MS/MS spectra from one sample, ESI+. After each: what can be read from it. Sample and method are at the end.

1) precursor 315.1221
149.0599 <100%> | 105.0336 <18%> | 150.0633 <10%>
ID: Likely Diethylene glycol dibenzoate, O=C(OCCOCCOC(=O)c1ccccc1)c1ccccc1 (C18H18O5, [M+H]+). Estimated probability 0.84. Retention 0.2 min.
Ranked candidates for C18H18O5 [M+H]+: Diethylene glycol dibenzoate, O=C(OCCOCCOC(=O)c1ccccc1)c1ccccc1 (0.84) | none of these (0.16)
Peaks: m/z 149.0599 C9H9O2+ (loss of C9H10O3) | m/z 105.0336 C7H5O+ benzoyl

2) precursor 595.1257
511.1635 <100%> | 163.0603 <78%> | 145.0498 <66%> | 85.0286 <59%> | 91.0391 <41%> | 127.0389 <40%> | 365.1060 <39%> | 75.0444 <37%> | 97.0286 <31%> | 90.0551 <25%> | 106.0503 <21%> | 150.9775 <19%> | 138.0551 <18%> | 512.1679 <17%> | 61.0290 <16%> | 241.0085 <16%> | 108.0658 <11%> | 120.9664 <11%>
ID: Low-mass fragments fit 108.0658 C3H10NO3+, 106.0503 C3H8NO3+, 91.0391 C3H7O3+, 90.0551 C3H8NO2+, 85.0286 C4H5O2+, 75.0444 C3H7O2+, 61.0290 C2H5O2+. Formula: undetermined. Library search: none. Retention 0.3 min.

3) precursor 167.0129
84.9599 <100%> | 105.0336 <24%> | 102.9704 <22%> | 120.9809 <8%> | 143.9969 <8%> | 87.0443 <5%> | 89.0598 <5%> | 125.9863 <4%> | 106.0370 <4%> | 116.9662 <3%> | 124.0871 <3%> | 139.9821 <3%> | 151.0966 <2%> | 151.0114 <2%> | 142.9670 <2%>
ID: Reads as inorganic or metal-containing ion. Estimated probability 0.80. Retention 0.1 min.

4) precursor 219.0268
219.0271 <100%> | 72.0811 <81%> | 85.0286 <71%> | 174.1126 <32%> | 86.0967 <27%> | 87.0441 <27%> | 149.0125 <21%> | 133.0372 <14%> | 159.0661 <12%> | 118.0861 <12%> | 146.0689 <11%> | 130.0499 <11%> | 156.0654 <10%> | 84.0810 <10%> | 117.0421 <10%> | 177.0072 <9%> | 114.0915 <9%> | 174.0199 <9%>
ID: Low-mass fragments fit 130.0499 C5H8NO3+, 85.0286 C4H5O2+. Formula: undetermined. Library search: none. Retention 0.3 min.

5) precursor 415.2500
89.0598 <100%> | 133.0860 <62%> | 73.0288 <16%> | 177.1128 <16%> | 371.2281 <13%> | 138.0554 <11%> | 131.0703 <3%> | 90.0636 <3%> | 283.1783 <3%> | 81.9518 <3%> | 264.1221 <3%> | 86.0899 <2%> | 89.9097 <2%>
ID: Low-mass fragments fit 138.0554 C7H8NO2+, 89.0598 C4H9O2+, 73.0288 C3H5O2+. Formula: undetermined. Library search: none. Retention 0.2 min.

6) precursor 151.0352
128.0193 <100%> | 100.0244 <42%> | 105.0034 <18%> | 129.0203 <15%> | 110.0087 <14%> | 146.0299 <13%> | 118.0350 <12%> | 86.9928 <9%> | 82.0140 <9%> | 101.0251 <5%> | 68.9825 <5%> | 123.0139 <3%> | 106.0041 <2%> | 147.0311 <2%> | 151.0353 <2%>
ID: Likely magnesium adduct ion: MgC5H7N2O2+. Estimated probability 0.79. Retention 0.2 min.

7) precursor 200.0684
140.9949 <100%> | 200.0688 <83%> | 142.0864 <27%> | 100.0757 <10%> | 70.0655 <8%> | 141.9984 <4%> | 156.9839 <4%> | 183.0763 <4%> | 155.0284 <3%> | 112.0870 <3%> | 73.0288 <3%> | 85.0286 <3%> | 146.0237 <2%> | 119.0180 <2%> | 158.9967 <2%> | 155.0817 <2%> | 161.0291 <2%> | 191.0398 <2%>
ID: Likely formula C7H15NO3 ([M+K]+, ion C7H15KNO3+). Class: Organonitrogen compounds. This ion alone may not settle the call. Estimated probability 0.79. Retention 0.3 min.
Peaks: m/z 200.0688 C7H15KNO3+ precursor | m/z 142.0864 C7H12NO2+ (loss of H3KO) | m/z 140.9949 C4H6KO3+ (loss of C3H9N) | m/z 100.0757 C5H10NO+ (loss of C2H5KO2) | m/z 70.0655 C4H8N+ (loss of C3H7KO3)

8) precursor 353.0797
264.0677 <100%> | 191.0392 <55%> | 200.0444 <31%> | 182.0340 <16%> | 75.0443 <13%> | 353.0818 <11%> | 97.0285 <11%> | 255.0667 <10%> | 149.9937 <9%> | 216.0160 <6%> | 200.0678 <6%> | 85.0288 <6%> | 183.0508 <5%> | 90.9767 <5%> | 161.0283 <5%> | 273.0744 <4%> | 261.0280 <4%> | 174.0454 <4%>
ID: Low-mass fragments fit 85.0288 C4H5O2+, 75.0443 C3H7O2+. Formula: undetermined. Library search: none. Retention 0.2 min.

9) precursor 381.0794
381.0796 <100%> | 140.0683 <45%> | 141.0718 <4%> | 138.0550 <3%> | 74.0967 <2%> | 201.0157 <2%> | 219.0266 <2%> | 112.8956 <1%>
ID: Ion formula probably C12H22KO11+. This scan alone may not settle the call. Retention 0.3 min.

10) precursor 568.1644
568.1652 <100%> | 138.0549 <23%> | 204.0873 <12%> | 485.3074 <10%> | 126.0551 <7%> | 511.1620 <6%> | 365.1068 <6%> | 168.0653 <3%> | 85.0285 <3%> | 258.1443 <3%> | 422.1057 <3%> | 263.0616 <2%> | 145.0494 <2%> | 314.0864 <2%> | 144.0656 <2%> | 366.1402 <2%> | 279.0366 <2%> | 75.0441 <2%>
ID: Losses from the precursor: C6H10O4 to 422.1057. Low-mass fragments fit 144.0656 C6H10NO3+, 85.0285 C4H5O2+, 75.0441 C3H7O2+. Formula: undetermined. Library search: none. Retention 0.3 min.

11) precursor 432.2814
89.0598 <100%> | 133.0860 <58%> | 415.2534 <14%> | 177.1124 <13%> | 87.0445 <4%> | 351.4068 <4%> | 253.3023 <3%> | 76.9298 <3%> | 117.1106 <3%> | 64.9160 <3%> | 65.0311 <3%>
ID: Likely Nonaethylene glycol, OCCOCCOCCOCCOCCOCCOCCOCCOCCO (C18H38O10, [M+NH4]+). Class: Organooxygen compounds. Estimated probability 0.87. Retention 0.1 min.
Ranked candidates for C18H38O10 [M+NH4]+: Nonaethylene glycol, OCCOCCOCCOCCOCCOCCOCCOCCOCCO (0.87) | none of these (0.13)
Peaks: m/z 415.2534 C18H39O10+ (loss of NH3) | m/z 177.1124 C8H17O4+ | m/z 89.0598 C4H9O2+ | m/z 87.0445 C4H7O2+

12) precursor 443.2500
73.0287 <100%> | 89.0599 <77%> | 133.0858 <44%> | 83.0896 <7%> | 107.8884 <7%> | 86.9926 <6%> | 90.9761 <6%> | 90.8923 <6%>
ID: Likely formula C19H38O11 ([M+H]+, ion C19H39O11+). Estimated probability 0.75. Retention 0.1 min.
Ranked candidates for C19H38O11 [M+H]+: O=COCCOCCOCCOCCOCCOCCOCCOCCOCCO (in silico) (0.17) | O=C(O)CCOCCOCCOCCOCCOCCOCCOCCOCCO (0.05) | none of these (0.78)
Peaks: m/z 89.0599 C4H9O2+ | m/z 73.0287 C3H5O2+

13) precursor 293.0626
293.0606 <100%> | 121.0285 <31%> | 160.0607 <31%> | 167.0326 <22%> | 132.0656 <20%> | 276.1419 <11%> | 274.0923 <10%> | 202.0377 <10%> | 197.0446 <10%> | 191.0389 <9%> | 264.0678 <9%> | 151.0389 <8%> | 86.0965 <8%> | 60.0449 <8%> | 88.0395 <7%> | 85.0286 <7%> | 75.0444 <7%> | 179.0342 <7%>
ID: Low-mass fragments fit 132.0656 C5H10NO3+, 88.0395 C3H6NO2+, 86.0965 C5H12N+, 85.0286 C4H5O2+, 75.0444 C3H7O2+, 60.0449 C2H6NO+. Formula: undetermined. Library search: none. Retention 0.3 min.

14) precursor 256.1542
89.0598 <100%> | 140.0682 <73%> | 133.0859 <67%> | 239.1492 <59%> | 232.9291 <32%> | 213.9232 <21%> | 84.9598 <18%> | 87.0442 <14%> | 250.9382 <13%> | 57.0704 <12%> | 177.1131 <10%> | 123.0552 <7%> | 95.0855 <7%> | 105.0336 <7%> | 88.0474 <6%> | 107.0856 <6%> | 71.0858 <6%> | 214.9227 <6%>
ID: Ion formula probably C13H22NO4+. This ion alone may not settle the call. Retention 0.2 min.

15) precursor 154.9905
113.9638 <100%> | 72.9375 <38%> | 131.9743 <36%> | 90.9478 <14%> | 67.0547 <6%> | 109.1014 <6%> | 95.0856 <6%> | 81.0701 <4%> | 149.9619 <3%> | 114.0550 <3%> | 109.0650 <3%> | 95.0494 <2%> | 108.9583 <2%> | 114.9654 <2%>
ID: Reads as inorganic or metal-containing ion. Estimated probability 0.80. Retention 0.1 min.

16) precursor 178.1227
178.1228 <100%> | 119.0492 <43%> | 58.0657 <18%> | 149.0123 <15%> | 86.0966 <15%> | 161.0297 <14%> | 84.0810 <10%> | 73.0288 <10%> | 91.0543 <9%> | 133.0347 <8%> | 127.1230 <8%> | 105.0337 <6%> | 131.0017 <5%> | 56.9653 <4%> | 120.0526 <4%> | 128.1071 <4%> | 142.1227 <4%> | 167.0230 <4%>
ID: Likely formula C11H15NO ([M+H]+, ion C11H16NO+). Estimated probability 0.90. Retention 0.2 min.
Peaks: m/z 178.1228 C11H16NO+ precursor | m/z 128.1071 C7H14NO+ (loss of C4H2) | m/z 119.0492 C8H7O+ (loss of C3H9N) | m/z 105.0337 C7H5O+ (loss of C4H11N) | m/z 91.0543 C7H7+ (loss of C4H9NO) | m/z 86.0966 C5H12N+ (loss of C6H4O) | m/z 84.0810 C5H10N+ (loss of C6H6O) | m/z 58.0657 C3H8N+ (loss of C8H8O)

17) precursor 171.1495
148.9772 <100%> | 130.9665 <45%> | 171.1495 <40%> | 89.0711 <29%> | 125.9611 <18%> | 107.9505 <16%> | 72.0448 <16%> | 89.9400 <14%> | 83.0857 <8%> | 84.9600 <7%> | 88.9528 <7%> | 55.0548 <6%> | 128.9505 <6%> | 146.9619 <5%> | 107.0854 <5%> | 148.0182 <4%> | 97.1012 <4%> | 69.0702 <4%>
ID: Ion formula probably C9H19N2O+. Much of the strong signal is not assigned to this ion. Retention 0.2 min.

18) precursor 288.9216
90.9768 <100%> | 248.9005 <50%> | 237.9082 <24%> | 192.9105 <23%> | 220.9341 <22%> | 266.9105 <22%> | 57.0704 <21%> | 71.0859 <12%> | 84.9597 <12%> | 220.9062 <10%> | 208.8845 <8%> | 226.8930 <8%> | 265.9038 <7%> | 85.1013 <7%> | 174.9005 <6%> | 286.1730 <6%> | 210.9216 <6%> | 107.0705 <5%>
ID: Reads as inorganic or metal-containing ion. Estimated probability 0.80. Retention 0.1 min.

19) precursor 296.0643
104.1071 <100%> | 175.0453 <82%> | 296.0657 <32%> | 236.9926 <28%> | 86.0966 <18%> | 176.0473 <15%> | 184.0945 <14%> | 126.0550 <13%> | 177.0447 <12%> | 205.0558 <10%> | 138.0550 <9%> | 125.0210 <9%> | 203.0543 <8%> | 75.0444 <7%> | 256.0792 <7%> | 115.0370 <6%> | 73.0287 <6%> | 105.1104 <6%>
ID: Low-mass fragments fit 104.1071 C5H14NO+, 86.0966 C5H12N+, 75.0444 C3H7O2+, 73.0287 C3H5O2+. Tentative formulas, best first: C11H16NNaO5P+, score 0.12. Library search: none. Retention 0.3 min.

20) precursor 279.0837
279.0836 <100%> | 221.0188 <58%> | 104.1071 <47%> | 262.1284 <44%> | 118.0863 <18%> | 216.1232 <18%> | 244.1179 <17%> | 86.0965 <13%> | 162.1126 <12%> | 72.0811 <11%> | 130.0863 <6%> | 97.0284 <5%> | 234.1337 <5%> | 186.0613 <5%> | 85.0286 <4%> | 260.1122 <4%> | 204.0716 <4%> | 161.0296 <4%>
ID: Low-mass fragments fit 118.0863 C5H12NO2+, 104.1071 C5H14NO+, 86.0965 C5H12N+, 85.0286 C4H5O2+, 72.0811 C4H10N+. Formula: undetermined. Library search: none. Retention 0.3 min.

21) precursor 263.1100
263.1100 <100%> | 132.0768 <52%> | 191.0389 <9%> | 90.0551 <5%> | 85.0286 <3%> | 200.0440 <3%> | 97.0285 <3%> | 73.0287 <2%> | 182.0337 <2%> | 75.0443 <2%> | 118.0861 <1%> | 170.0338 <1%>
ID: Low-mass fragments fit 90.0551 C3H8NO2+, 85.0286 C4H5O2+. Formula: undetermined. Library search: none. Retention 0.3 min.

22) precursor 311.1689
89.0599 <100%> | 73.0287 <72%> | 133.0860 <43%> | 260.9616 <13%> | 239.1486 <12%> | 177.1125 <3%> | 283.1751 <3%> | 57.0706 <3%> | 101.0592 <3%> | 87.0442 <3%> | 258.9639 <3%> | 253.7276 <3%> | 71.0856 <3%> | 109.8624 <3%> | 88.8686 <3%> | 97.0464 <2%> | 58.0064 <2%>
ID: Tentatively O=COCCOCCOCCOCCOCCOCCO or a related isomer (C13H26O8, [M+H]+). Class: Carboxylic acids and derivatives. Estimated probability 0.52. Retention 0.2 min.
Ranked candidates for C13H26O8 [M+H]+: O=COCCOCCOCCOCCOCCOCCO (0.41) | O=C(O)CCOCCOCCOCCOCCOCCO (0.03) | none of these (0.56)
Peaks: m/z 239.1486 C10H23O6+ (loss of C3H4O2) | m/z 89.0599 C4H9O2+ | m/z 73.0287 C3H5O2+

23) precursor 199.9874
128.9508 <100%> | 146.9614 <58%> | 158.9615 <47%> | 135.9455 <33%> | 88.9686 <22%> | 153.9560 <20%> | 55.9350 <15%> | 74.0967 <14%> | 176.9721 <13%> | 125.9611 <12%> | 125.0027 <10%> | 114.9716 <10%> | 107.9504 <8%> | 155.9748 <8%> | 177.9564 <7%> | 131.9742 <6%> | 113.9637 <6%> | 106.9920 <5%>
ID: Reads as inorganic or metal-containing ion. Estimated probability 0.80. Retention 0.1 min.

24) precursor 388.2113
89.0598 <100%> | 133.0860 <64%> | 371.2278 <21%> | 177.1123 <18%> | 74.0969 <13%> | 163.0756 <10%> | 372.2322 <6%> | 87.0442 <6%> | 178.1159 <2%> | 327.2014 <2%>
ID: Ion formula probably C22H30NO5+. Estimated probability 0.64. Retention 0.1 min.
Peaks: m/z 163.0756 C10H11O2+ | m/z 87.0442 C4H7O2+ | m/z 74.0969 C4H12N+

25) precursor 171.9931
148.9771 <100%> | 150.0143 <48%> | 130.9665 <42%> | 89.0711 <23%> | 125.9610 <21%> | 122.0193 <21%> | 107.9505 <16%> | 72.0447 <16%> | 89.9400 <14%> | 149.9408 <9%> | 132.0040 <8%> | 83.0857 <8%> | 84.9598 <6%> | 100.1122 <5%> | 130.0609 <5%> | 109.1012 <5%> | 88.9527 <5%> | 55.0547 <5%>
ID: Reads as inorganic or metal-containing ion. Estimated probability 0.80. Retention 0.1 min.

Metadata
Species: Homo sapiens
MS platform: Q Exactive
Time: day 6
Method: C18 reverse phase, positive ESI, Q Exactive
Material: feces
Extract: ethanol-water (9:1)
Tags: SEED, untargeted metabolomics, fecal
